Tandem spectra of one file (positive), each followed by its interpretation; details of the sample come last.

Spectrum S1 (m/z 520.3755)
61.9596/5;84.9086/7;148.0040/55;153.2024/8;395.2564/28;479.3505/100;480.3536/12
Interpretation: Ion formula probably C27H55NO6P+. Another ion of the same compound would help confirm this. (p = 0.67). Retention 440 s.
Fragment ions: 395.2564 C19H40O6P+ (loss of C8H15N); 479.3505 C25H52O6P+ (loss of C2H3N)

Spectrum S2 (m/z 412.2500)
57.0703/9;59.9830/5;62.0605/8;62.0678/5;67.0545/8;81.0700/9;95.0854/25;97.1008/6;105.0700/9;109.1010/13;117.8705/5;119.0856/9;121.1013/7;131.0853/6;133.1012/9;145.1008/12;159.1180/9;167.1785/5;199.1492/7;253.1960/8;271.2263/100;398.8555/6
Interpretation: By mass alone: 145.1008 C11H13+, 133.1012 C10H13+, 131.0853 C10H11+, 121.1013 C9H13+, 119.0856 C9H11+, 109.1010 C8H13+, 105.0700 C8H9+, 97.1008 C7H13+, 95.0854 C7H11+, 81.0700 C6H9+, 67.0545 C5H7+, 62.0605 C2H8NO+, 57.0703 C4H9+. Formula candidates: C22H38NO4S+ (score 0.23, explains 81%). Retention 318 s.

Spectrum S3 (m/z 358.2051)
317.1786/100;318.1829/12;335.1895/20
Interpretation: Formula candidates: C18H32NO4S+ (score 0.10, explains 51%). Retention 451 s.

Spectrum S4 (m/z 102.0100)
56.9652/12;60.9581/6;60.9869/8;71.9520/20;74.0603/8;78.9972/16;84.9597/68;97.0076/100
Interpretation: Probably not a sample metabolite as such: calcium adduct ion, CaCH6N2O+. (p = 0.52). Retention 107 s.

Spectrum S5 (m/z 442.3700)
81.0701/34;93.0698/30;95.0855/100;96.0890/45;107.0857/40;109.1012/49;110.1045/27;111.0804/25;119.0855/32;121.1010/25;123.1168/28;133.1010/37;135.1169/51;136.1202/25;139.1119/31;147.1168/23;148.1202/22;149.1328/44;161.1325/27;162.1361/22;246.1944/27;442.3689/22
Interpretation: By mass alone: 161.1325 C12H17+, 149.1328 C11H17+, 147.1168 C11H15+, 139.1119 C9H15O+, 135.1169 C10H15+, 133.1010 C10H13+, 123.1168 C9H15+, 121.1010 C9H13+, 119.0855 C9H11+, 111.0804 C7H11O+, 109.1012 C8H13+, 107.0857 C8H11+, 95.0855 C7H11+, 93.0698 C7H9+, 81.0701 C6H9+. Formula candidates: C26H52NO2S+ (score 0.11, explains 77%). Retention 439 s.

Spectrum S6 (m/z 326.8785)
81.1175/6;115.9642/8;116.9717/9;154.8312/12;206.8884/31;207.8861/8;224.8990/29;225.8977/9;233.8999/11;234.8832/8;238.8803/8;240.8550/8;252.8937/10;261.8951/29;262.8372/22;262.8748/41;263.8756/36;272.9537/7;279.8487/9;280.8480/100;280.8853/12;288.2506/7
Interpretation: Likely inorganic or metal-containing ion. (p = 0.65). Retention 714 s.

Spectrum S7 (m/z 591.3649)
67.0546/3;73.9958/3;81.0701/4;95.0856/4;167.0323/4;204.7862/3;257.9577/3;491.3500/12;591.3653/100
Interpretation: Ion formula probably C35H52NaO6+. (p = 0.67). Retention 436 s.
Fragment ions: 67.0546 C5H7+; 81.0701 C6H9+; 95.0856 C7H11+; 167.0323 C6H8NaO4+; 591.3653 C35H52NaO6+ precursor

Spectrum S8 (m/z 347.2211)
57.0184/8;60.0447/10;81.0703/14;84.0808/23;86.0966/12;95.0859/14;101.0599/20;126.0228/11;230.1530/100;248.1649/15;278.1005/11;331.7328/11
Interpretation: By mass alone: 101.0599 C5H9O2+, 95.0859 C7H11+, 86.0966 C5H12N+, 84.0808 C5H10N+, 81.0703 C6H9+, 60.0447 C2H6NO+. Retention 209 s.

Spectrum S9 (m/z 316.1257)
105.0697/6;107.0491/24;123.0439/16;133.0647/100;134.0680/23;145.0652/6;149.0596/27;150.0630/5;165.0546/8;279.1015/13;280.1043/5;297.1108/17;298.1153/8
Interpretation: Tentatively 6-Hydroxyenterolactone, O=C1OCC(Cc2cccc(O)c2)C1Cc1cc(O)ccc1O or a related isomer (C18H18O5, [M+H]+). The selected precursor is its M+1 isotope peak. (p = 0.50). Retention 216 s.

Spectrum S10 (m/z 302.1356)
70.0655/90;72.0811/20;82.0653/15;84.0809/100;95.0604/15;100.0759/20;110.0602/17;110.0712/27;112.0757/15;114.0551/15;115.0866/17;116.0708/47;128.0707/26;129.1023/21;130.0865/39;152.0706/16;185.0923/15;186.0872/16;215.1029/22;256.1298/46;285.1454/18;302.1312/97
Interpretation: Losses from the precursor: CH2O2 to 256.1298. Formula candidates: C12H20N3O6+ (score 0.67, explains 96%); C13H16N7O2+ (score 0.12, explains 88%). The first would be C12H19N3O6 as [M+H]+. If C12H20N3O6+: fragment formulas: 256.1298 C11H18N3O4+, 215.1029 C9H15N2O4+, 186.0872 C7H12N3O3+, 185.0923 C8H13N2O3+, 152.0706 C8H10NO2+, 130.0865 C6H12NO2+, 129.1023 C6H13N2O+, 128.0707 C6H10NO2+, 116.0708 C5H10NO2+, 115.0866 C5H11N2O+, 114.0551 C5H8NO2+, 112.0757 C6H10NO+, 110.0712 C5H8N3+, 110.0602 C6H8NO+, 100.0759 C5H10NO+, 95.0604 C5H7N2+, 84.0809 C5H10N+, 82.0653 C5H8N+, 72.0811 C4H10N+, 70.0655 C4H8N+. Retention 20 s.

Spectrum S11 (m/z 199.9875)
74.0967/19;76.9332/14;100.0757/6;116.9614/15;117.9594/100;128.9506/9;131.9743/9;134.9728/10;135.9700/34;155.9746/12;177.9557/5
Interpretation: Likely inorganic or metal-containing ion. (p = 0.80). Retention 719 s.

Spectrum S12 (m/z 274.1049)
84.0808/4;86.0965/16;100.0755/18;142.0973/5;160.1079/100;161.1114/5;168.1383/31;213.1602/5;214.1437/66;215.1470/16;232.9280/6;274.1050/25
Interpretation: Composition C13H17NNaO4+; not identified further. Another ion of the same compound would help confirm this. Retention 129 s.

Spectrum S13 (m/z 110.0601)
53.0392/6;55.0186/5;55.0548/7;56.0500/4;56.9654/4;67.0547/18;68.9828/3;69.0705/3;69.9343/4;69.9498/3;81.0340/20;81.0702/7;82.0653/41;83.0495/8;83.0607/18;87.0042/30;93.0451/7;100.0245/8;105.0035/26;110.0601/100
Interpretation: Ion formula probably C6H8NO+. May be an in-source fragment. (p = 0.79). Retention 46 s.
Fragment ions: 53.0392 C4H5+ (loss of C2H3NO); 55.0186 C3H3O+ (loss of C3H5N); 55.0548 C4H7+ (loss of C2HNO); 56.0500 C3H6N+ (loss of C3H2O); 67.0547 C5H7+ (loss of HNCO); 81.0340 C5H5O+ (loss of CH3N); 82.0653 C5H8N+ (loss of CO); 83.0495 C5H7O+ (loss of HCN); 110.0601 C6H8NO+ precursor

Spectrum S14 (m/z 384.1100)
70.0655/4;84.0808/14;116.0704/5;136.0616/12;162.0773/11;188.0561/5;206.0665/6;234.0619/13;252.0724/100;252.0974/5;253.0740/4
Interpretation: By mass alone: 162.0773 C7H8N5+, 136.0616 C5H6N5+, 116.0704 C5H10NO2+, 84.0808 C5H10N+. Retention 35 s.

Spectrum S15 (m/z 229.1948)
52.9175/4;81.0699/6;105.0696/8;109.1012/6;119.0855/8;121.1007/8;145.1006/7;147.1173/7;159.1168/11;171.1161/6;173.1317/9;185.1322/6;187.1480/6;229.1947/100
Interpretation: Composition C17H25+; not identified further. This scan alone may not settle the call. (p = 0.98). Retention 386 s.
Fragment ions: 81.0699 C6H9+ (loss of C11H16); 105.0696 C8H9+ (loss of C9H16); 109.1012 C8H13+ (loss of C9H12); 119.0855 C9H11+ (loss of C8H14); 121.1007 C9H13+ (loss of C8H12); 145.1006 C11H13+ (loss of C6H12); 147.1173 C11H15+ (loss of C6H10); 159.1168 C12H15+ (loss of C5H10); 171.1161 C13H15+ (loss of C4H10); 173.1317 C13H17+ (loss of C4H8); 185.1322 C14H17+ (loss of C3H8); 187.1480 C14H19+ (loss of C3H6); 229.1947 C17H25+ precursor

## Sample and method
Source: Mus musculus
Mass spectrometer: Q Exactive
Latitude and longitude as deposited: 42.06 N, 87.67 W
Sleep: ad libitum
Treatment: BBS (control)
Time: pre sleep deprivation
Method: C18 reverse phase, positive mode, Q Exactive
Extract: methanol-water (1:1)
Strain: C57BL/6N
Material: stool
Dataset: ONR Primary - Stool
Repository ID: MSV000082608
